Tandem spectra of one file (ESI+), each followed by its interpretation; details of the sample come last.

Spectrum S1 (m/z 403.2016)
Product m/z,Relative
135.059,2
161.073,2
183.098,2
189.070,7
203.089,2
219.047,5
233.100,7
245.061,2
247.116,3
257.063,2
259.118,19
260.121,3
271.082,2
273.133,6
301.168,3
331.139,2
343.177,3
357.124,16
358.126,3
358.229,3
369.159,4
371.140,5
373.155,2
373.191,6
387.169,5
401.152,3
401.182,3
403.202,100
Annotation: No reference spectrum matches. No formula scored well. Precursor loses CH2O to 373.191. RT = 90 s

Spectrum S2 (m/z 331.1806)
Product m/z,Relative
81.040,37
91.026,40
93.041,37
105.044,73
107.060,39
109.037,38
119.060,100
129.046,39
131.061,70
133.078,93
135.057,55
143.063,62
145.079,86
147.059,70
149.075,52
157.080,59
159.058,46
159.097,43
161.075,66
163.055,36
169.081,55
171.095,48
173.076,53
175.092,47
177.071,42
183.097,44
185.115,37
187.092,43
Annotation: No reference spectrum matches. No formula scored well. Low-mass fragments fit 119.060 C7H7N2+. RT = 91 s

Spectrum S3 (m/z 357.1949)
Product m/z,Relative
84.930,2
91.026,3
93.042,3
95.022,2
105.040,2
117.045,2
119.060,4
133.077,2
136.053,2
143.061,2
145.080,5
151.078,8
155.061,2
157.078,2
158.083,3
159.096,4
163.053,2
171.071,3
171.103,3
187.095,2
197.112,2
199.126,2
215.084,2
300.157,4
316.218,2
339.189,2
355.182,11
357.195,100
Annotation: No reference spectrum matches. No formula scored well. Low-mass fragments fit 155.061 C10H7N2+, 143.061 C9H7N2+, 119.060 C7H7N2+, 117.045 C7H5N2+. RT = 92 s

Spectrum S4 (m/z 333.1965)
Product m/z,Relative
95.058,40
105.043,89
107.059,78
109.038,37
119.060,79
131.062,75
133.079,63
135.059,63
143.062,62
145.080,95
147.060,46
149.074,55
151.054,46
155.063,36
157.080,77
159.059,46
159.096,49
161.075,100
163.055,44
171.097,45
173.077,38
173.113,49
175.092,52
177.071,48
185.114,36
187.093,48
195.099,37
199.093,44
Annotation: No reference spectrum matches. No formula scored well. Low-mass fragments fit 163.055 C13H7+, 119.060 C7H7N2+. RT = 92 s

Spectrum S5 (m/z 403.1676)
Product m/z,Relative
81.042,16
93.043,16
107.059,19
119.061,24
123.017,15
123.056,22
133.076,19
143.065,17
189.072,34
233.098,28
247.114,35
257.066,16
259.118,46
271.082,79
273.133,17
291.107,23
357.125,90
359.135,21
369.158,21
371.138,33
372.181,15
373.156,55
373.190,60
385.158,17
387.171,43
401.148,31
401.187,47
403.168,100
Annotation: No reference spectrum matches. No formula scored well. Precursor loses CH2O to 373.156, C2H6O to 357.125. Low-mass fragments fit 123.056 C6H7N2O+, 119.061 C7H7N2+. RT = 93 s

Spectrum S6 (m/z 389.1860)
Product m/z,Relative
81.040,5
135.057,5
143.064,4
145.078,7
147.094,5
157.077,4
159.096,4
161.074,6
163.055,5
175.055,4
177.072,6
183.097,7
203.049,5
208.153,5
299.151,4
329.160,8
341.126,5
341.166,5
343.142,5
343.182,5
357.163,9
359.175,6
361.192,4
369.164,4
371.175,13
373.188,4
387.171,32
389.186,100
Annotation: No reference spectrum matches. No formula scored well. Precursor loses H2O to 371.175, CH2O to 359.175, C2H6O to 343.142. RT = 93 s

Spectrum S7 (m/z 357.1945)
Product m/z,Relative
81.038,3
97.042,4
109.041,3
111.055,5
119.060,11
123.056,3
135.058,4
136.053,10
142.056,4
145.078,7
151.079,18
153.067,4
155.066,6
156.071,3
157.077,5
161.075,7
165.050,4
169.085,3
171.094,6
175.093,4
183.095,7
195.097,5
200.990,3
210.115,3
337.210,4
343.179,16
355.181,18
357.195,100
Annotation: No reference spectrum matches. No formula scored well. Low-mass fragments fit 111.055 C5H7N2O+. RT = 94 s

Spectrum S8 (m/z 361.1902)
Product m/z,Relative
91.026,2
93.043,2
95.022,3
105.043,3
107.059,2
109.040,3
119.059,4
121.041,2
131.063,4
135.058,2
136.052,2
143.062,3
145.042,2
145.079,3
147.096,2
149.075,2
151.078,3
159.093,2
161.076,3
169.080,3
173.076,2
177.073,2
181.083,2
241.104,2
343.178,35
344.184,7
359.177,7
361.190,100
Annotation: Main product ions: 343.178 C21H24N2NaO+, 119.059 C7H7N2+, 105.043 C4H6N2Na+, 95.022 C2H4N2NaO+. Tentative composition C21H26N2NaO2+. Estimated probability 0.51. RT = 95 s

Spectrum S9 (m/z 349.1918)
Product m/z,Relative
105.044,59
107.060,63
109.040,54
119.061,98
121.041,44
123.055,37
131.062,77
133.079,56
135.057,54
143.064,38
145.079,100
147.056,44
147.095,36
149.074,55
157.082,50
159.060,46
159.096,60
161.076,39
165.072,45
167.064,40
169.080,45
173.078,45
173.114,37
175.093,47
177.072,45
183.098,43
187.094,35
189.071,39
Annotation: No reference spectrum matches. No formula scored well. Low-mass fragments fit 123.055 C6H7N2O+, 119.061 C7H7N2+, 109.040 C5H5N2O+, 107.060 C6H7N2+. RT = 96 s

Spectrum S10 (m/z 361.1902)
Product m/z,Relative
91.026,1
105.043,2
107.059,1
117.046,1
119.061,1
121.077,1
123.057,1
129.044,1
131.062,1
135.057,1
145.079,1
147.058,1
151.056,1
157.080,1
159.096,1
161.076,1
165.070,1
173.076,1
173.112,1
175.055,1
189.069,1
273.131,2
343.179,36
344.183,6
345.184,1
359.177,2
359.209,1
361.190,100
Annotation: Tentative composition C21H26N2NaO2+. Estimated probability 0.51. RT = 97 s

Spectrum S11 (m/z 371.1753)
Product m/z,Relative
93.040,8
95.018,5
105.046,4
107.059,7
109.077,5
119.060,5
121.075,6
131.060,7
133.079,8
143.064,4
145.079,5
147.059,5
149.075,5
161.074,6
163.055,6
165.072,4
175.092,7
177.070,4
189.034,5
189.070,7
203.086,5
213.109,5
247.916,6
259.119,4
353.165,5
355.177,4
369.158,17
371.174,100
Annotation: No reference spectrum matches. No formula scored well. Precursor loses H2O to 353.165. Low-mass fragments fit 163.055 C13H7+, 119.060 C7H7N2+, 109.077 C6H9N2+. RT = 97 s

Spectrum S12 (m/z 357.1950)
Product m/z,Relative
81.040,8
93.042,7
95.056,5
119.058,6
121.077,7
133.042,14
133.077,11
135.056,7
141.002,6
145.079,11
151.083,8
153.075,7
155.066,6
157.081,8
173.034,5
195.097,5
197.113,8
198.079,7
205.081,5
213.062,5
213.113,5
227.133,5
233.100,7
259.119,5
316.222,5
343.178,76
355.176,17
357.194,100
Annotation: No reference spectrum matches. No formula scored well. RT = 97 s

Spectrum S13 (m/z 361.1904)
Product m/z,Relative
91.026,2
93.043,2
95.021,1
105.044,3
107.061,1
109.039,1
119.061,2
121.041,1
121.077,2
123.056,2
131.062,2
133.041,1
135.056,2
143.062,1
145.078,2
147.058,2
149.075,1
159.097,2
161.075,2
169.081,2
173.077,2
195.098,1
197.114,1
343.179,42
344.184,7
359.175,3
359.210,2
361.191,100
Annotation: Fragments: 343.179 C21H24N2NaO+, 135.056 C7H7N2O+, 119.061 C7H7N2+. Tentative composition C21H26N2NaO2+. Estimated probability 0.51. RT = 100 s

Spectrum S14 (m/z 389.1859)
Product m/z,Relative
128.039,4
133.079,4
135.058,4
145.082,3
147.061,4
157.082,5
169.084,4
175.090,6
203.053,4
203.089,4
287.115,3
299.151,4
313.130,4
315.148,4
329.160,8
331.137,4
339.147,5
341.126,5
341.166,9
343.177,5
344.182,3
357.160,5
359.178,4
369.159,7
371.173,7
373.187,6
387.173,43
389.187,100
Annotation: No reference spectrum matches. No formula scored well. Precursor loses H2O to 371.173. RT = 100 s

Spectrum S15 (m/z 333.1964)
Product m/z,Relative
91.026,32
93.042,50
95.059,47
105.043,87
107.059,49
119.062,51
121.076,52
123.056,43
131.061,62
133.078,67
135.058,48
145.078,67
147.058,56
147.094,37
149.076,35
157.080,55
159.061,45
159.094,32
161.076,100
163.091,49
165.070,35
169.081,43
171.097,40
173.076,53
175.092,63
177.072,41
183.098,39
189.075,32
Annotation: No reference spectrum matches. No formula scored well. Low-mass fragments fit 123.056 C6H7N2O+. RT = 101 s

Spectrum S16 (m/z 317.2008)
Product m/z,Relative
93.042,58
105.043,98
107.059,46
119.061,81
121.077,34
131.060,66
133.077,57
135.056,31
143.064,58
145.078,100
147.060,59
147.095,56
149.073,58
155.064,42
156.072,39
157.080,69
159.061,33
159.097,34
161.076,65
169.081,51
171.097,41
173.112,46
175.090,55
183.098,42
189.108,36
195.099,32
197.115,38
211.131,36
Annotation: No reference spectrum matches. No formula scored well. RT = 101 s

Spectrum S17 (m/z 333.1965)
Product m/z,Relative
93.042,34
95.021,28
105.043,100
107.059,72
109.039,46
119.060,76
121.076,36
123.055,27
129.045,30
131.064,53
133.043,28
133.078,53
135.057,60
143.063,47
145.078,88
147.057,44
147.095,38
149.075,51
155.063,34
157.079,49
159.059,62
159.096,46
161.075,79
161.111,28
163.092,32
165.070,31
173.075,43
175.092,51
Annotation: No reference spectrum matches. No formula scored well. Low-mass fragments fit 123.055 C6H7N2O+, 119.060 C7H7N2+. RT = 102 s

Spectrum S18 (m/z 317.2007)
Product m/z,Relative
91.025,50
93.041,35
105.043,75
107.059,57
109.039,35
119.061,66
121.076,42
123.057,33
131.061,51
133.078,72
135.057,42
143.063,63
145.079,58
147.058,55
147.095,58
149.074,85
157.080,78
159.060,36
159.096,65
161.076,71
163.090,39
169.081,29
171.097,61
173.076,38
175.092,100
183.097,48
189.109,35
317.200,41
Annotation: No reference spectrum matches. No formula scored well. Low-mass fragments fit 109.039 C5H5N2O+. RT = 103 s

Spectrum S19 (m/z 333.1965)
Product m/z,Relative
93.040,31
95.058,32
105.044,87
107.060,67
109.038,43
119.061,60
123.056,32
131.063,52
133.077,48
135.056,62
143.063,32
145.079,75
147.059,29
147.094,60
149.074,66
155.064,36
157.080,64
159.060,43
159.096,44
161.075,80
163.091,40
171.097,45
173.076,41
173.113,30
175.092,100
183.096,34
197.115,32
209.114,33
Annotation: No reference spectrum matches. No formula scored well. Low-mass fragments fit 123.056 C6H7N2O+, 119.061 C7H7N2+. RT = 104 s

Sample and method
Organism: Sarcophyton glaucum
Mass spectrometer: maXis
Study design: Extracts of soft corals collected around an island in Indonesia were profiled by LC-MS/MS for molecular networking of diterpenoids such as cembranes. Samples are individual coral colonies plus reference samples, with no experimental intervention.
Material: soft coral, dried
Extract: dichloromethane-methanol (1:1)
Setting: marine, 5-30 m depth
Method: C18 reverse phase, ESI positive, maXis
Data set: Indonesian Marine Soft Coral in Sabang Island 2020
Tags: Diterpenoid, Cembrane, Sabang Island
